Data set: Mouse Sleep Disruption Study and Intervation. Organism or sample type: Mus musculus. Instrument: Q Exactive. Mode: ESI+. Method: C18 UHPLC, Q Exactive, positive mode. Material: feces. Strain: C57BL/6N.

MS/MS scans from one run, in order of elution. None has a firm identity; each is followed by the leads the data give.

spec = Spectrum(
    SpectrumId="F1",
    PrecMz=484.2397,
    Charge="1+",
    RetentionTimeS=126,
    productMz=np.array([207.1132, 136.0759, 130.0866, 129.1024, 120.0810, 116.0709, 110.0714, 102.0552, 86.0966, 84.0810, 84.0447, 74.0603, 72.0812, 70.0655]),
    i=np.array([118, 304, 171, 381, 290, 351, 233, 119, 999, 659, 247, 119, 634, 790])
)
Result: Best ion formula, uncertain: C19H35N5NaO8+. Another ion of the same compound would help confirm this. Estimated probability 0.73.
Peak assignments: m/z 207.1132 C11H15N2O2+ | m/z 136.0759 C8H10NO+ | m/z 116.0709 C5H10NO2+ | m/z 110.0714 C5H8N3+ | m/z 102.0552 C4H8NO2+ | m/z 86.0966 C5H12N+ | m/z 84.0810 C5H10N+ | m/z 84.0447 C4H6NO+ | m/z 74.0603 C3H8NO+ | m/z 72.0812 C4H10N+ | m/z 70.0655 C4H8N+

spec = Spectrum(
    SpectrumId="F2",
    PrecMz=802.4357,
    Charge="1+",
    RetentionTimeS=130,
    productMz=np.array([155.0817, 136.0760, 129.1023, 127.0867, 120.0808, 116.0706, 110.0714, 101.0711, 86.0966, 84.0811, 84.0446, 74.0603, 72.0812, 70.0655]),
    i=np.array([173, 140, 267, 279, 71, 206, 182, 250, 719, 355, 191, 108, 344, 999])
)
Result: By mass alone: 116.0706 C5H10NO2+, 101.0711 C4H9N2O+, 86.0966 C5H12N+, 84.0811 C5H10N+, 84.0446 C4H6NO+, 74.0603 C3H8NO+, 72.0812 C4H10N+, 70.0655 C4H8N+. Possible markers: 86.0966 (leucine or isoleucine immonium), 84.0811 (lysine or pipecolate immonium), 84.0446 (glutamate or glutamine fragment).

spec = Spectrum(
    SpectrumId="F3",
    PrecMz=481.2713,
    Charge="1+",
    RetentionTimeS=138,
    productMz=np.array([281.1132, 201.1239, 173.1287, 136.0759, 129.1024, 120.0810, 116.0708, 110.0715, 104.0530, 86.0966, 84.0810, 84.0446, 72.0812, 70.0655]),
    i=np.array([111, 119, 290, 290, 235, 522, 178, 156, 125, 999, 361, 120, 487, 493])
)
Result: By mass alone: 116.0708 C5H10NO2+, 86.0966 C5H12N+, 84.0810 C5H10N+, 84.0446 C4H6NO+, 72.0812 C4H10N+, 70.0655 C4H8N+. Possible markers: 86.0966 (leucine or isoleucine immonium), 84.0810 (lysine or pipecolate immonium), 70.0655 (proline immonium). Candidate ion formulas, none certain: C25H41N2O5S+ 0.11.

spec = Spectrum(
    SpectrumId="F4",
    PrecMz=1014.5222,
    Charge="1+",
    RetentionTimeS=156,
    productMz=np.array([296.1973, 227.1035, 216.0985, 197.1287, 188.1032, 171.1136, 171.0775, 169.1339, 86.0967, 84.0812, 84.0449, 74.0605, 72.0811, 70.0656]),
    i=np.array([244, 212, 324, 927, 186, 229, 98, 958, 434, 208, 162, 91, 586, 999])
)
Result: Best ion formula, uncertain: C52H72N9O12+. Another ion of the same compound would help confirm this. Estimated probability 0.56.
Peak assignments: m/z 296.1973 C15H26N3O3+ | m/z 197.1287 C10H17N2O2+ | m/z 188.1032 C7H14N3O3+ | m/z 171.1136 C8H15N2O2+ | m/z 171.0775 C7H11N2O3+ | m/z 169.1339 C9H17N2O+ | m/z 86.0967 C5H12N+ | m/z 84.0812 C5H10N+ | m/z 84.0449 C4H6NO+ | m/z 74.0605 C3H8NO+ | m/z 72.0811 C4H10N+ | m/z 70.0656 C4H8N+

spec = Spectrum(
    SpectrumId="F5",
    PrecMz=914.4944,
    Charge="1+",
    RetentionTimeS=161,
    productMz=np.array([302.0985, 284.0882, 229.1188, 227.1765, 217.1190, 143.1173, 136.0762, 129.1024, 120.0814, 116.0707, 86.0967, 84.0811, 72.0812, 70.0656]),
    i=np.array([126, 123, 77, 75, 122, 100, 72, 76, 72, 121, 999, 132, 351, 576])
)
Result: By mass alone: 136.0762 C8H10NO+, 116.0707 C5H10NO2+, 86.0967 C5H12N+, 84.0811 C5H10N+, 72.0812 C4H10N+, 70.0656 C4H8N+. Possible markers: 86.0967 (leucine or isoleucine immonium), 70.0656 (proline immonium).

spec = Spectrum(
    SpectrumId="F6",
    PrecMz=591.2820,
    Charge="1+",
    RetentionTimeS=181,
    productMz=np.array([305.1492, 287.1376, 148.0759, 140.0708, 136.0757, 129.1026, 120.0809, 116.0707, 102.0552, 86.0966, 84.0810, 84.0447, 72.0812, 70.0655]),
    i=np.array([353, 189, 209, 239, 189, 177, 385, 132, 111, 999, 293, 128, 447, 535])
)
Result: By mass alone: 116.0707 C5H10NO2+, 102.0552 C4H8NO2+, 86.0966 C5H12N+, 84.0810 C5H10N+, 84.0447 C4H6NO+, 72.0812 C4H10N+, 70.0655 C4H8N+. Possible markers: 86.0966 (leucine or isoleucine immonium), 84.0810 (lysine or pipecolate immonium), 70.0655 (proline immonium).

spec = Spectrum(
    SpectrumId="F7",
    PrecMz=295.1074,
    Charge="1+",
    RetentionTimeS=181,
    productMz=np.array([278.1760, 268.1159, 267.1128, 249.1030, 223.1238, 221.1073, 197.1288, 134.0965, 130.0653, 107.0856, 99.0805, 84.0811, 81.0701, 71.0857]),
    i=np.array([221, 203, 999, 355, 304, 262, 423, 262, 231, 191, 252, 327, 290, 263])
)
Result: Best ion formula, uncertain: C17H15N2O3+. Estimated probability 0.55.
Peak assignments: m/z 267.1128 C16H15N2O2+ (loss of CO) | m/z 249.1030 C16H13N2O+ (loss of CH2O2) | m/z 223.1238 C15H15N2+ (loss of C2O3) | m/z 221.1073 C15H13N2+ (loss of C2H2O3) | m/z 130.0653 C9H8N+ | m/z 81.0701 C6H9+

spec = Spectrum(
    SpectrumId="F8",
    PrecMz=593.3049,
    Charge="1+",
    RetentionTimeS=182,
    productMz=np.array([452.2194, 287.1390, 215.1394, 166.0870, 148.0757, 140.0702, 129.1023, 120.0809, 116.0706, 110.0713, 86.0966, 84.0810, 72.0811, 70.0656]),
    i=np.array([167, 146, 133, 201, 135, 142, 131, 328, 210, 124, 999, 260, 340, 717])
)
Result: By mass alone: 116.0706 C5H10NO2+, 86.0966 C5H12N+, 84.0810 C5H10N+, 72.0811 C4H10N+, 70.0656 C4H8N+. Possible markers: 86.0966 (leucine or isoleucine immonium), 84.0810 (lysine or pipecolate immonium), 70.0656 (proline immonium).

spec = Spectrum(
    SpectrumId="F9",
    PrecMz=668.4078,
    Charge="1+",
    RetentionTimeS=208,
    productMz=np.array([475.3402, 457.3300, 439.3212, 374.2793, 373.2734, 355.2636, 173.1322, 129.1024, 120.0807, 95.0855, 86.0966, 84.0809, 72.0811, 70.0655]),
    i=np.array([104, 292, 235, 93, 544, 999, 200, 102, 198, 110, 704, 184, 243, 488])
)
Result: By mass alone: 173.1322 C13H17+, 95.0855 C7H11+, 86.0966 C5H12N+, 84.0809 C5H10N+, 72.0811 C4H10N+, 70.0655 C4H8N+. Possible markers: 86.0966 (leucine or isoleucine immonium), 84.0809 (lysine or pipecolate immonium), 70.0655 (proline immonium).

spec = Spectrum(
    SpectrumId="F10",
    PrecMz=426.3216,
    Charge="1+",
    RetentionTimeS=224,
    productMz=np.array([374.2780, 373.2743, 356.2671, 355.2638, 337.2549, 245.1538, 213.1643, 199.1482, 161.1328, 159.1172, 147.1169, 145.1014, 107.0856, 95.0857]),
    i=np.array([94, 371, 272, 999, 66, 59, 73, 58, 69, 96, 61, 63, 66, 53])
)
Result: Likely Muricholic acid, CC(CCC(=O)O)C1CCC2C3C(O)C(O)C4CC(O)CCC4(C)C3CCC12C (C24H40O5, [M+NH4]+). Class: Steroids and steroid derivatives. Estimated probability 0.72.
Candidates for C24H40O5 [M+NH4]+, with the chance of each: Muricholic acid, CC(CCC(=O)O)C1CCC2C3C(O)C(O)C4CC(O)CCC4(C)C3CCC12C (0.72) | CC(CCC(=O)O)C1CCC2C3C(O)CC4CC(O)CCC4(C)C3C(O)CC12C (0.05) | something else (0.23)
Peak assignments: m/z 373.2743 C24H37O3+ (loss of 2 H2O + NH3) | m/z 355.2638 C24H35O2+ (loss of H9NO3) | m/z 337.2549 C24H33O+ (loss of H11NO4) | m/z 213.1643 C16H21+ | m/z 199.1482 C15H19+ | m/z 161.1328 C12H17+ | m/z 159.1172 C12H15+ | m/z 147.1169 C11H15+ | m/z 145.1014 C11H13+ | m/z 107.0856 C8H11+ | m/z 95.0857 C7H11+

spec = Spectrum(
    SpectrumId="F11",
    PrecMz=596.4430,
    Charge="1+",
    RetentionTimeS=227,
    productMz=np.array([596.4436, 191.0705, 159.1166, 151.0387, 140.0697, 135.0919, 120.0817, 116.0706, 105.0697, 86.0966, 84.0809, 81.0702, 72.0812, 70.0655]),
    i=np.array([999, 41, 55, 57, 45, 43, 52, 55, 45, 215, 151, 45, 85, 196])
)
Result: By mass alone: 159.1166 C12H15+, 135.0919 C8H11N2+, 116.0706 C5H10NO2+, 105.0697 C8H9+, 86.0966 C5H12N+, 84.0809 C5H10N+, 81.0702 C6H9+, 72.0812 C4H10N+, 70.0655 C4H8N+. Possible markers: 86.0966 (leucine or isoleucine immonium), 84.0809 (lysine or pipecolate immonium), 70.0655 (proline immonium). Candidate ion formulas, none certain: C36H58N3O4+ 0.11.

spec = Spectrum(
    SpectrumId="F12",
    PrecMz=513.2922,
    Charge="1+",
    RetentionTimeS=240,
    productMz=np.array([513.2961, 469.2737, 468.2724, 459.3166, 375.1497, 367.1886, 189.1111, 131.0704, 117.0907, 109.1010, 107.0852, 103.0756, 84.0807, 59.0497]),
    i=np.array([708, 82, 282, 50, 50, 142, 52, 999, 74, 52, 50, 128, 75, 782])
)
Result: Best ion formula, uncertain: C27H42N2NaO6+. Another ion of the same compound would help confirm this. Estimated probability 0.74.
Peak assignments: m/z 513.2961 precursor | m/z 468.2724 C26H39NNaO5+ (loss of CH3NO) | m/z 131.0704 C6H11O3+ | m/z 117.0907 C6H13O2+ | m/z 109.1010 C8H13+ | m/z 107.0852 C8H11+ | m/z 103.0756 C5H11O2+ | m/z 84.0807 C5H10N+ | m/z 59.0497 C3H7O+

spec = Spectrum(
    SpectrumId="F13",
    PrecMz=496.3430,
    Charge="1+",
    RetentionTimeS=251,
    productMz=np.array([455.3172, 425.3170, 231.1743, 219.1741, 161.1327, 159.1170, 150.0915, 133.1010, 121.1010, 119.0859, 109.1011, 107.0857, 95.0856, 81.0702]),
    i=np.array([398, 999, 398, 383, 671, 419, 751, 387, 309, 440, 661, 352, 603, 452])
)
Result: By mass alone: 161.1327 C12H17+, 159.1170 C12H15+, 133.1010 C10H13+, 121.1010 C9H13+, 119.0859 C9H11+, 109.1011 C8H13+, 107.0857 C8H11+, 95.0856 C7H11+, 81.0702 C6H9+.

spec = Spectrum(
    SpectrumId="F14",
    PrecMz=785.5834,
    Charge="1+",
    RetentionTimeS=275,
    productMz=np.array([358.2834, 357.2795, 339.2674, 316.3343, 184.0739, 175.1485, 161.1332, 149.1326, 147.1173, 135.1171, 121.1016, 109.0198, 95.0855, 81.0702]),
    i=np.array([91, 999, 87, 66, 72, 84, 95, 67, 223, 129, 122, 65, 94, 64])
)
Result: By mass alone: 161.1332 C12H17+, 149.1326 C11H17+, 147.1173 C11H15+, 135.1171 C10H15+, 121.1016 C9H13+, 95.0855 C7H11+, 81.0702 C6H9+.

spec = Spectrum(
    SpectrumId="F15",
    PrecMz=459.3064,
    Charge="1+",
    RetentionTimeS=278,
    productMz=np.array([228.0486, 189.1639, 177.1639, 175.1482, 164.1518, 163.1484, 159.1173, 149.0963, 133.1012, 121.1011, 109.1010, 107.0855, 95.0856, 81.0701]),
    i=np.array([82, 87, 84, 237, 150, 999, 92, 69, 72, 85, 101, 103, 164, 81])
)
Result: By mass alone: 163.1484 C12H19+, 159.1173 C12H15+, 133.1012 C10H13+, 121.1011 C9H13+, 109.1010 C8H13+, 107.0855 C8H11+, 95.0856 C7H11+, 81.0701 C6H9+. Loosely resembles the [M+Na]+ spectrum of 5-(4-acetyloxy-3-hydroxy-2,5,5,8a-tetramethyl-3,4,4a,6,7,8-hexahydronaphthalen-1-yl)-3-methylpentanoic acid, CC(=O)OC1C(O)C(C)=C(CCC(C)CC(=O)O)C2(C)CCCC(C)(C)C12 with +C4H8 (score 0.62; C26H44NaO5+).

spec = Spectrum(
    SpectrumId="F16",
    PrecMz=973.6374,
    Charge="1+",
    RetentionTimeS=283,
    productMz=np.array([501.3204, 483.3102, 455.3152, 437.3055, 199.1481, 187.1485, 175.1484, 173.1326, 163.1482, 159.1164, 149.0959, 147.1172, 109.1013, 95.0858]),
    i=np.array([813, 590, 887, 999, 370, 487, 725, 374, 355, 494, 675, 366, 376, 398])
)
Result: By mass alone: 173.1326 C13H17+, 163.1482 C12H19+, 159.1164 C12H15+, 147.1172 C11H15+, 109.1013 C8H13+, 95.0858 C7H11+.

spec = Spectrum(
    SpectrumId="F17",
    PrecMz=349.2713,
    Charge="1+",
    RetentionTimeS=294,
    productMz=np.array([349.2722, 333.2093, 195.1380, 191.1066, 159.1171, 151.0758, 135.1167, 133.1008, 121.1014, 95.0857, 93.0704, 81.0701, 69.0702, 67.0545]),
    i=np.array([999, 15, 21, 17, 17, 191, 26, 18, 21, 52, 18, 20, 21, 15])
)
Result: By mass alone: 135.1167 C10H15+, 133.1008 C10H13+, 121.1014 C9H13+, 95.0857 C7H11+, 93.0704 C7H9+, 81.0701 C6H9+, 69.0702 C5H9+, 67.0545 C5H7+. Candidate ion formulas, none certain: C20H38NaO3+ 0.09.

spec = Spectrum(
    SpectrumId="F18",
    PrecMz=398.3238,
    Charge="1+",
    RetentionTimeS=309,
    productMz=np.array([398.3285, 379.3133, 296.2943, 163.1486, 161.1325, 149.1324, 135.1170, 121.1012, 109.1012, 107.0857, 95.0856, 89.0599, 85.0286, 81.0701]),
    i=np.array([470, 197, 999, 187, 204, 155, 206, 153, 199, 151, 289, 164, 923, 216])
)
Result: Best ion formula, uncertain: C23H44NO4+. A better scan would help confirm this. Estimated probability 0.87.
Peak assignments: m/z 398.3285 precursor | m/z 296.2943 C19H38NO+ | m/z 163.1486 C12H19+ | m/z 161.1325 C12H17+ | m/z 149.1324 C11H17+ | m/z 135.1170 C10H15+ | m/z 121.1012 C9H13+ | m/z 109.1012 C8H13+ | m/z 107.0857 C8H11+ | m/z 95.0856 C7H11+ | m/z 85.0286 C4H5O2+ | m/z 81.0701 C6H9+
